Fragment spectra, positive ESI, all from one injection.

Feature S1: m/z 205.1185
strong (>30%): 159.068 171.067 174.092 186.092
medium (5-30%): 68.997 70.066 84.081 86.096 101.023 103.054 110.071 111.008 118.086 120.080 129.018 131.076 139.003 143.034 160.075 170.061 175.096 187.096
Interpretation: By mass alone: 118.086 C5H12NO2+, 110.071 C5H8N3+, 101.023 C4H5O3+, 84.081 C5H10N+, 70.066 C4H8N+. RT = 0.6 min

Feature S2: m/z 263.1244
strong (>30%): 84.045 [C4H6NO+ (loss of C6H13NO5)] 84.081 [C5H10N+ (loss of C5H9NO6)] 102.055 [C4H8NO2+ (loss of C6H11NO4)] 120.081 158.082 [C7H12NO3+ (loss of C3H7NO3)] 176.093
medium (5-30%): 70.065 [C4H8N+ (loss of C6H11NO6)] 86.098 103.055 [C8H7+ (loss of C2H12N2O6)] 110.072 116.070 118.086 [C5H12NO2+ (loss of C5H7NO4)] 126.055 [C6H8NO2+ (loss of C4H11NO4)] 129.103 130.051 [C5H8NO3+ (loss of C5H11NO3)] 130.086 [C6H12NO2+ (loss of C4H7NO4)] 136.077 144.103 [C7H14NO2+ (loss of C3H5NO4)] 159.083 162.076 [C6H12NO4+ (loss of C4H7NO2)] 171.077 [C7H11N2O3+ (loss of C3H8O3)] 200.129
Interpretation: Tentative composition C10H19N2O6+. Likely class: Carboxylic acids and derivatives. RT = 0.6 min

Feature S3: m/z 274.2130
strong (>30%): 84.081 [C5H10N+ (loss of C8H18N2O3)] 158.118 [C8H16NO2+ (loss of C5H12N2O)] 175.145 [C8H19N2O2+ (loss of C5H9NO)]
medium (5-30%): 72.081 [C4H10N+] 84.045 [C4H6NO+ (loss of C9H22N2O2)] 86.097 [C5H12N+ (loss of C8H16N2O3)] 129.102 130.087 [C6H12NO2+ (loss of C7H16N2O)] 151.087 158.083 159.120 173.129 [C8H17N2O2+ (loss of C5H11NO)] 183.059
weak (<5%): 70.066 [C4H8N+] 85.085 102.056 110.071 112.076 140.073 148.097 176.147 274.213 [C13H28N3O3+ precursor]
Interpretation: Tentative composition C13H28N3O3+. Likely class: Carboxylic acids and derivatives. RT = 0.7 min

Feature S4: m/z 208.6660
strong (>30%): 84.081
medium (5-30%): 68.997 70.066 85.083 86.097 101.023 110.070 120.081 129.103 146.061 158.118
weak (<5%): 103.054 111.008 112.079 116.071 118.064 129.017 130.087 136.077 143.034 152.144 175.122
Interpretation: No confident match or formula. RT = 0.7 min

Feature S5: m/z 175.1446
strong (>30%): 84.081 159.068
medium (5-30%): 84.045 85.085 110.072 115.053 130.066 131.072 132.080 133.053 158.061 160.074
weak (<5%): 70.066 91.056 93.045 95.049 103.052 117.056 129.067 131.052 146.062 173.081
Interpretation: Ion C8H19N2O2+, likely [M+H]+ of C8H18N2O2; structure open. Some main peaks are unassigned, so the spectrum may be mixed. RT = 0.7 min

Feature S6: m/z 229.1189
strong (>30%): 84.045 [C4H6NO+ (loss of C6H11NO3)] 84.081 [C5H10N+ (loss of C5H7NO4)] 110.071 168.011
medium (5-30%): 70.065 [C4H8N+ (loss of C6H9NO4)] 83.058 86.097 [C5H12N+ (loss of C5H5NO4)] 91.055 [C7H7+ (loss of C3H10N2O4)] 107.050 [C7H7O+ (loss of C3H10N2O3)] 118.087 [C5H12NO2+ (loss of C5H5NO2)] 120.081 129.103 136.076 [C8H10NO+ (loss of C2H7NO3)] 150.054 155.083 [C7H11N2O2+ (loss of C3H6O2)] 156.011 156.078 158.092 182.027 183.035
weak (<5%): 122.024 [C6H4NO2+ (loss of C4H13NO2)] 151.060
Interpretation: Tentative composition C10H17N2O4+. Likely class: Carboxylic acids and derivatives. RT = 0.7 min

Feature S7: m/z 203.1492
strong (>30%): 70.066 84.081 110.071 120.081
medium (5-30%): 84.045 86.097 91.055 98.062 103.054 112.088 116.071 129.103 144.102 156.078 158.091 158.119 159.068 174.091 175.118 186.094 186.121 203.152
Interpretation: Neutral losses: C2H4 to 175.118, C2H7N to 158.091. By mass alone: 158.119 C8H16NO2+, 116.071 C5H10NO2+, 86.097 C5H12N+, 84.081 C5H10N+, 84.045 C4H6NO+, 70.066 C4H8N+. RT = 0.7 min

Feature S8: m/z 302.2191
strong (>30%): 84.045 [C4H6NO+] 144.102 [C7H14NO2+ (loss of C6H14N4O)] 158.084 [C10H10N2+•] 186.124 [C8H16N3O2+ (loss of C5H12N2O)] 302.219 [C13H28N5O3+ precursor]
medium (5-30%): 70.066 [C4H8N+] 72.081 [C4H10N+] 86.097 [C5H12N+] 102.055 [C4H8NO2+] 110.071 [C5H8N3+ (loss of C8H20N2O3)] 112.087 [C5H10N3+ (loss of C8H18N2O3)] 115.087 [C5H11N2O+ (loss of C8H17N3O2)] 124.040 [C6H6NO2+ (loss of C7H22N4O)] 141.066 [C6H9N2O2+ (loss of C7H19N3O)] 142.097 [C6H12N3O+ (loss of C7H16N2O2)] 161.130 [C7H17N2O2+ (loss of C6H11N3O)] 173.092 [C7H13N2O3+ (loss of C6H15N3)] 176.093 187.128 203.151 [C8H19N4O2+ (loss of C5H9NO)] 243.171 [C12H23N2O3+ (loss of CH5N3)] 285.194 [C13H25N4O3+ (loss of NH3)]
Interpretation: Tentative composition C13H28N5O3+. RT = 0.7 min

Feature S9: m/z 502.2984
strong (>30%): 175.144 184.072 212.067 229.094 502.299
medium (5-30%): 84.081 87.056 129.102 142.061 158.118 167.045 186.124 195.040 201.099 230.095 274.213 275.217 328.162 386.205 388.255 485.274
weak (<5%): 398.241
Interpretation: Neutral losses: NH3 to 485.274. By mass alone: 158.118 C8H16NO2+, 142.061 C5H8N3O2+, 87.056 C3H7N2O+, 84.081 C5H10N+. RT = 0.8 min

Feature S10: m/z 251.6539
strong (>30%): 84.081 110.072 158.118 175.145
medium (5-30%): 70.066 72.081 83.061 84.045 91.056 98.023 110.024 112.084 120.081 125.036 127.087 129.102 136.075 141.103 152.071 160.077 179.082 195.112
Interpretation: No confident match or formula. RT = 0.8 min

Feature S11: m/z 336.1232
strong (>30%): 76.022 [C2H6NS+] 84.045 [C4H6NO+] 104.071 [C4H10NO2+] 116.017 [C4H6NOS+] 130.050 [C5H8NO3+] 142.032 [C6H8NOS+ (loss of C6H14N2O5)] 144.012 [C5H6NO2S+ (loss of C7H16N2O4)] 190.054 [C7H12NO3S+ (loss of C5H10N2O3)] 233.060 [C8H13N2O4S+ (loss of C4H9NO2)]
medium (5-30%): 84.081 [C5H10N+] 88.022 [C3H6NS+] 117.019 129.103 136.076 [C8H10NO+] 141.049 [C6H9N2S+ (loss of C6H13NO6)] 158.118 [C8H16NO2+ (loss of C4H6N2O4S)] 161.038 [C5H9N2O2S+ (loss of C7H13NO4)] 170.027 [C7H8NO2S+ (loss of C5H14N2O4)] 187.054 [C7H11N2O2S+ (loss of C5H11NO4)] 199.055 [C8H11N2O2S+ (loss of C4H11NO4)] 207.080 [C7H15N2O3S+ (loss of C5H7NO3)] 215.050 [C8H11N2O3S+ (loss of C4H11NO3)]
Interpretation: Likely Glutathione ethyl ester, CCOC(=O)CNC(=O)C(CS)NC(=O)CCC(N)C(=O)O or a close isomer (C12H21N3O6S, [M+H]+). Likely class: Carboxylic acids and derivatives. RT = 0.8 min.
Structure candidates for C12H21N3O6S [M+H]+, most likely first: Glutathione ethyl ester, CCOC(=O)CNC(=O)C(CS)NC(=O)CCC(N)C(=O)O 78% | something else 22%

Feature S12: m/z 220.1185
strong (>30%): 120.081
medium (5-30%): 70.066 [C4H8N+ (loss of C5H10O5)] 84.081 [C5H10N+ (loss of C4H8O5)] 91.055 [C7H7+ (loss of C2H11NO5)] 95.049 [C6H7O+ (loss of C3H11NO4)] 98.024 [C4H4NO2+ (loss of C5H14O3)] 103.055 [C8H7+ (loss of CH11NO5)] 110.073 112.087 124.077 [C7H10NO+ (loss of C2H8O4)] 136.076 [C8H10NO+ (loss of CH8O4)] 142.087 [C7H12NO2+ (loss of C2H6O3)] 144.103 [C7H14NO2+ (loss of C2H4O3)]
weak (<5%): 90.053 96.080 118.066 133.033 137.079 158.095 184.096 186.125 202.109 [C9H16NO4+ (loss of H2O)]
Interpretation: [M+H]+ of C9H17NO5, probably pantothenic acid, CC(C)(CO)C(O)C(=O)NCCC(=O)O. RT = 0.9 min.
Structure candidates for C9H17NO5 [M+H]+, most likely first: pantothenic acid, CC(C)(CO)C(O)C(=O)NCCC(=O)O 84% | something else 16%

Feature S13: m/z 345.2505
strong (>30%): 84.081 [C5H10N+] 129.102 183.150 [C10H19N2O+ (loss of C6H14N2O3)]
medium (5-30%): 70.066 [C4H8N+] 72.082 [C4H10N+] 86.097 [C5H12N+] 110.072 [C5H8N3+] 118.086 [C5H12NO2+] 130.105 138.129 [C9H16N+] 140.006 158.119 182.033 185.043 200.177 [C10H22N3O+ (loss of C6H11NO3)] 210.161 [C11H20N3O+ (loss of C5H13NO3)] 228.171 [C11H22N3O2+ (loss of C5H11NO2)]
weak (<5%): 101.108 [C5H13N2+] 185.165 [C10H21N2O+ (loss of C6H12N2O3)] 201.122 217.155 [C10H21N2O3+ (loss of C6H12N2O)] 345.251 [C16H33N4O4+ precursor]
Interpretation: Tentatively Lys-Val-Val, CC(C)C(NC(=O)C(NC(=O)C(N)CCCCN)C(C)C)C(=O)O or a related isomer (C16H32N4O4, [M+H]+). RT = 0.9 min.
Structure candidates for C16H32N4O4 [M+H]+, most likely first: Lys-Val-Val, CC(C)C(NC(=O)C(NC(=O)C(N)CCCCN)C(C)C)C(=O)O 44% | something else 56%

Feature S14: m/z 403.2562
strong (>30%): 84.081 [C5H10N+] 129.103 158.118 [C8H16NO2+] 175.145 [C8H19N2O2+] 183.113 [C9H15N2O2+] 186.124 [C8H16N3O2+] 201.124 [C9H17N2O3+]
medium (5-30%): 72.081 [C4H10N+] 84.045 [C4H6NO+] 102.055 [C4H8NO2+] 104.053 130.069 138.091 [C8H12NO+] 144.102 [C7H14NO2+] 156.103 [C8H14NO2+] 159.121 175.091 202.127 257.162 [C11H21N4O3+ (loss of C7H14O3)] 274.213 [C13H28N3O3+ (loss of C5H7NO3)] 385.245 [C18H33N4O5+ (loss of H2O)] 403.260 [C18H35N4O6+ precursor]
Interpretation: Ion C18H35N4O6+, likely [M+H]+ of C18H34N4O6; structure open. RT = 0.9 min.
Structure candidates for C18H34N4O6 [M+H]+, most likely first: CC(C)C(NC(=O)C(N)CCC(=O)O)C(=O)NC(CCCCN(C)C)C(=O)O (in silico) 9% | CC(C)C(NC(=O)CCC(N)C(=O)O)C(=O)NC(CCCCN(C)C)C(=O)O (in silico) 4% | something else 87%

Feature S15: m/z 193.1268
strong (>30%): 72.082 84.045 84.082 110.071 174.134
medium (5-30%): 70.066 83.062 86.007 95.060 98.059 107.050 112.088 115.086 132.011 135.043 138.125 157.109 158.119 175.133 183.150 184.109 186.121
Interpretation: No annotation. RT = 0.9 min

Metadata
Source given for the study: food metagenome
MS platform: maXis
Preparation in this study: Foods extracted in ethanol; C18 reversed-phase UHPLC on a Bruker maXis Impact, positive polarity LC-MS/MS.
Extract: ethanol
Dose: 1x dilution
Method: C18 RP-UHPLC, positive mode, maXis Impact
Material: food
Data set: FOOD Project - Plate 1
MassIVE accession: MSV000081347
